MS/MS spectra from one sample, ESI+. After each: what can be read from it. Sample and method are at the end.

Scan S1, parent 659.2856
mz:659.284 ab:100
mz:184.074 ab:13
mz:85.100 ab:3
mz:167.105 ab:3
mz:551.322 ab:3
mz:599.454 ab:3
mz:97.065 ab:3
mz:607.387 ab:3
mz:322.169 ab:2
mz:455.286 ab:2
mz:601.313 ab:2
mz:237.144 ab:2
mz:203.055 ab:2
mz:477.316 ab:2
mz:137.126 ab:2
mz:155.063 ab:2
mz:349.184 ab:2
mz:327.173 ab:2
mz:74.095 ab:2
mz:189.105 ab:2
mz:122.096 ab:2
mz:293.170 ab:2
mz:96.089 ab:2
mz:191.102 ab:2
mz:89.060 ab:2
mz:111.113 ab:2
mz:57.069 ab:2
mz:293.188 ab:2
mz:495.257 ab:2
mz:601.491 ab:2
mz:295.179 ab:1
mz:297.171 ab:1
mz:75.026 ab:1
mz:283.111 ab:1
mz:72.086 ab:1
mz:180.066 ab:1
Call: Small ions: 89.060 C4H9O2+, 85.100 C6H13+, 74.095 C4H12N+, 57.069 C4H9+. No formula scored well. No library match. RT = 17.5 min

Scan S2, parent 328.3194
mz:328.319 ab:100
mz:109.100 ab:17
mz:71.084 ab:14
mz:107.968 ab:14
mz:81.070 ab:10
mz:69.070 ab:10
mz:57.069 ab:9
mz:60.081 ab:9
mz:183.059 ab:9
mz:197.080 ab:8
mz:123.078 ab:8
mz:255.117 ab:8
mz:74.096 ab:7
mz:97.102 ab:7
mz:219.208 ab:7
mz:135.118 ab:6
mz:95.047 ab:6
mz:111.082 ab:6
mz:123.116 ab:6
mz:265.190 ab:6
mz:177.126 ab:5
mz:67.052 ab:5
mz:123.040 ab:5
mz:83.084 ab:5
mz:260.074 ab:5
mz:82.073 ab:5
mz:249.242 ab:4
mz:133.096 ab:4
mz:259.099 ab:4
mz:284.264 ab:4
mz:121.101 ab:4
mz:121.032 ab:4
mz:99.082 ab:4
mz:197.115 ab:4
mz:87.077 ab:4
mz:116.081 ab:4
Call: Best ion formula, uncertain: C20H42NO2+. RT = 17.3 min

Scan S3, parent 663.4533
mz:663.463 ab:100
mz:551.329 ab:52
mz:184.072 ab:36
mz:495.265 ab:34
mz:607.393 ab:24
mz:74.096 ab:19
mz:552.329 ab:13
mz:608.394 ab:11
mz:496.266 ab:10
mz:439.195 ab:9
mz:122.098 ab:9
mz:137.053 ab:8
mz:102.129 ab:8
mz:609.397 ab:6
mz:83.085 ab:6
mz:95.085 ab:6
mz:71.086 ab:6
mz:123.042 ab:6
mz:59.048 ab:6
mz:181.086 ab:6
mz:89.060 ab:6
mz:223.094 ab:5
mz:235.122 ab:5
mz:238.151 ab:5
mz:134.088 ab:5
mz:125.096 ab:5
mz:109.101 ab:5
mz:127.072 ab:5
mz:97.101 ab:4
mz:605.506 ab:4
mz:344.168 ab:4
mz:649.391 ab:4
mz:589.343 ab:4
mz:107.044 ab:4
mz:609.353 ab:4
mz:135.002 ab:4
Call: Neutral losses: C4H8 to 607.393. Small ions: 97.101 C7H13+, 89.060 C4H9O2+, 83.085 C6H11+, 74.096 C4H12N+, 71.086 C5H11+, 59.048 C3H7O+. No formula scored well. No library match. RT = 17.3 min

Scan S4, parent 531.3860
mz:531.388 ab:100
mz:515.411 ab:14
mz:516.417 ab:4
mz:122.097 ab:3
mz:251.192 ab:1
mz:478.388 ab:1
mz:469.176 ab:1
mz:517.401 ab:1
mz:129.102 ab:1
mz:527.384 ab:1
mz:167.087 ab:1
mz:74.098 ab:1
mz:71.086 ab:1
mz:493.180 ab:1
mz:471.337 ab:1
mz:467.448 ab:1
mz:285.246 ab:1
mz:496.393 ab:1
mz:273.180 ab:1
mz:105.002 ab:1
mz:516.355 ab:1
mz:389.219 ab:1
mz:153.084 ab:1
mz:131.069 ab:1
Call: Small ions: 122.097 C8H12N+, 71.086 C5H11+. No formula scored well. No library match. RT = 17.4 min

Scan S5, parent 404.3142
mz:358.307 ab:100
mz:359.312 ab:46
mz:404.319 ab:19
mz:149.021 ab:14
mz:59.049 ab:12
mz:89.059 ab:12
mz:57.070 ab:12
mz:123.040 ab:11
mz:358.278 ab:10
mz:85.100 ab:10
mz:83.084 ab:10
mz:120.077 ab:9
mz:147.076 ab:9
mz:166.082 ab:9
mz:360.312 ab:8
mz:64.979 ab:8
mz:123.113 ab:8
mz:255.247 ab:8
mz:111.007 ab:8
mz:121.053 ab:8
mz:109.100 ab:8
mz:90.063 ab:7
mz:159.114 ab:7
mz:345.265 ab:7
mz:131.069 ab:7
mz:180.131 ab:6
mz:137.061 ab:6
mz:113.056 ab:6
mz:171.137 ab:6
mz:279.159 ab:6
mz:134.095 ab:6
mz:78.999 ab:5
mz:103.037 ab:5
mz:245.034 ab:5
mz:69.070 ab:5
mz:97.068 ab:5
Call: Best ion formula, uncertain: C25H42NO3+. Confidence 0.55. RT = 17.4 min.
Fragment ions: 404.319 = precursor; 358.307 = C24H40NO+ loss of CH2O2; 171.137 = C10H19O2+; 134.095 = C9H12N+; 131.069 = C6H11O3+; 111.007 = C5H3O3+; 109.100 = C8H13+; 85.100 = C6H13+; 69.070 = C5H9+; 59.049 = C3H7O+; 57.070 = C4H9+

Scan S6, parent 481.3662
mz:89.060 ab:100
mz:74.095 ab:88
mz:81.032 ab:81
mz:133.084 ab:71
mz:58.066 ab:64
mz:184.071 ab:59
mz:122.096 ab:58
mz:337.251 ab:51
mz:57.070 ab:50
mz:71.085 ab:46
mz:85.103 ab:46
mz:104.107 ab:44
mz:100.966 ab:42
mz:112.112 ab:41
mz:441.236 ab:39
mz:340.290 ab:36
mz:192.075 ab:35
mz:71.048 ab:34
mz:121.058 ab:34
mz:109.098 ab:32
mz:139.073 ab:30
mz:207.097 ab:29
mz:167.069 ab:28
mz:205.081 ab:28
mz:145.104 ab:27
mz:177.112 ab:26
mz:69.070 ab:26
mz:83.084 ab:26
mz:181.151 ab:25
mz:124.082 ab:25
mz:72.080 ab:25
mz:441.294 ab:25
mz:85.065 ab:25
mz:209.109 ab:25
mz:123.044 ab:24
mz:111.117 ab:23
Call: Small ions: 122.096 C8H12N+, 112.112 C7H14N+, 111.117 C8H15+, 104.107 C5H14NO+, 89.060 C4H9O2+, 83.084 C6H11+, 74.095 C4H12N+, 72.080 C4H10N+, 71.085 C5H11+, 69.070 C5H9+, 58.066 C3H8N+, 57.070 C4H9+. Possible markers: 104.107 (choline), 89.060 (polyethylene glycol unit). No formula scored well. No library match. RT = 17.5 min

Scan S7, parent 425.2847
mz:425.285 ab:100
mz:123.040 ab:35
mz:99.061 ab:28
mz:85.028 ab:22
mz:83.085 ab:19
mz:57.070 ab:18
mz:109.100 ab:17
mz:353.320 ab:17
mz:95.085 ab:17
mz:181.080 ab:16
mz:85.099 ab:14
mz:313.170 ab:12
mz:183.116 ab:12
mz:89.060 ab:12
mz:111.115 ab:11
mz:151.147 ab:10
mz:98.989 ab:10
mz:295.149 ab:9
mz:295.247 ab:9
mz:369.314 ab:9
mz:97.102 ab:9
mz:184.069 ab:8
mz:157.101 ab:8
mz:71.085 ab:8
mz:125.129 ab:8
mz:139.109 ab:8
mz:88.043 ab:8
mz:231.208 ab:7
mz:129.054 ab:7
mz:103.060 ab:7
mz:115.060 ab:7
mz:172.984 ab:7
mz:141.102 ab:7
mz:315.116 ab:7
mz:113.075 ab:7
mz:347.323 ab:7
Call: Small ions: 157.101 C12H13+, 97.102 C7H13+, 89.060 C4H9O2+, 83.085 C6H11+, 71.085 C5H11+, 57.070 C4H9+. Possible markers: 89.060 (polyethylene glycol unit). No formula scored well. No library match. RT = 17.4 min

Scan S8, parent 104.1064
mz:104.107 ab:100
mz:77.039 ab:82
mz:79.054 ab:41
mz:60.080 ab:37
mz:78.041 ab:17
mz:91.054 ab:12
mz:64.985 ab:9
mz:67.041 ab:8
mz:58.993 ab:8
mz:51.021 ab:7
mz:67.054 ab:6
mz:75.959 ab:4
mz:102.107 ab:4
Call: Best ion formula, uncertain: C5H14NO+. Much of the strong signal is not assigned to this ion. RT = 17.4 min

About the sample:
Species named by the depositors: Homo sapiens
Acquired on: 6545 Q-TOF LC/MS
Title: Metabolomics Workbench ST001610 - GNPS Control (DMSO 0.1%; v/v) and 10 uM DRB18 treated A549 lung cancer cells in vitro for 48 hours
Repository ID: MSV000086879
